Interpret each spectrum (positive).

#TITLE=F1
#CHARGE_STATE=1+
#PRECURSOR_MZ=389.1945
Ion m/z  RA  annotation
389.1965  9999  C22H29O6+ precursor
371.1860  3530  C22H27O5+ loss of H2O
329.1770  2237  C20H25O4+ loss of C2H4O2
311.1655  2003  C20H23O3+ loss of C2H6O3
371.2248  1972
357.1716  1857  C21H25O5+ loss of CH4O
181.0505  1820  C9H9O4+
93.0708  1720  C7H9+
95.0864  1710  C7H11+
339.1611  1688  C21H23O4+ loss of CH6O2
171.1182  1678  C13H15+
325.1813  1677  C21H25O3+ loss of CH2O2 + H2O
173.0976  1609  C12H13O+
147.0813  1567  C10H11O+
121.1022  1534  C9H13+
107.0864  1504  C8H11+
135.1176  1501  C10H15+
135.0811  1456  C9H11O+
The ion is C22H29O6+. A better scan would help confirm this. Estimated probability 0.91. Retention time: 282 s.

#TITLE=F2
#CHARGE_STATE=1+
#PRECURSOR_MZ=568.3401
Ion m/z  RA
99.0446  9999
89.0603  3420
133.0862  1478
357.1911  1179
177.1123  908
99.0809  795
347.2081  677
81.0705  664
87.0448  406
Ranked ion formulas (unconfirmed): C30H51NO7P+ (score 0.78, explains 98%). Top candidate: [M+H]+ of C30H50NO7P. If C30H51NO7P+: assigned ions: 99.0809 C6H11O+, 99.0446 C5H7O2+, 87.0448 C4H7O2+, 81.0705 C6H9+. Retention time: 280 s.

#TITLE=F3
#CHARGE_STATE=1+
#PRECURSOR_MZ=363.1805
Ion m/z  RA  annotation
363.1796  9999  C20H27O6+ precursor
345.1694  4714  C20H25O5+ loss of H2O
317.1757  3376  C19H25O4+ loss of CH2O2
345.2067  3108
285.1492  2910  C18H21O3+ loss of C2H6O3
147.0804  2846  C10H11O+
299.1650  2668  C19H23O3+ loss of CH2O2 + H2O
313.1443  2583  C19H21O4+ loss of CH6O2
119.0861  2541  C9H11+
229.1222  2474  C15H17O2+
145.1009  2414  C11H13+
327.1960  2306
271.1699  2304  C18H23O2+ loss of C2H4O4
175.0755  2278  C11H11O2+
313.1815  2248
243.1387  2213  C16H19O2+
327.1602  2199  C20H23O4+ loss of 2 H2O
133.1015  2195  C10H13+
Likely formula C20H26O6 ([M+H]+, ion C20H27O6+). Estimated probability 0.84. Retention time: 277 s.

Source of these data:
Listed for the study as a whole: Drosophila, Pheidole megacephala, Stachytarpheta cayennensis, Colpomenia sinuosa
Mass spectrometer: Q Exactive
Latitude and longitude as deposited: 21.59 N, 157.96 W
Material: seawater dissolved organic matter
Extract: methanol (100%)
Method: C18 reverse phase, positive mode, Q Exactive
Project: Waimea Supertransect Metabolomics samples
